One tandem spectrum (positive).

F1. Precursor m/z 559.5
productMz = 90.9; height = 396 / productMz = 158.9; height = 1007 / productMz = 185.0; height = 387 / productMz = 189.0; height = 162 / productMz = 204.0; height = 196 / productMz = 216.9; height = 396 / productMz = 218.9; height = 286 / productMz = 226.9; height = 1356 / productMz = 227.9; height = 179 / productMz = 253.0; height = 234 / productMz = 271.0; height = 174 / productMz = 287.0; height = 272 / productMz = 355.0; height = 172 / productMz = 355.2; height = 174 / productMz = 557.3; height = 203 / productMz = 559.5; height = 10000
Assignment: Likely inorganic or metal-containing ion. This scan alone may not settle the call. (p = 0.59). RT = 10.9 min

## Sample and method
Study organism: Rivulariaceae
Instrument: maXis
Preparation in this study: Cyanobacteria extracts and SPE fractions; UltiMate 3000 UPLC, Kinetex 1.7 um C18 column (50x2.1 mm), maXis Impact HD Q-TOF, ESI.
Method: C18 reversed phase LC-MS/MS, maXis Q-TOF, ESI
Dataset: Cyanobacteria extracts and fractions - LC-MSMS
Keywords: Rivulariaceae, Cyanobacteria
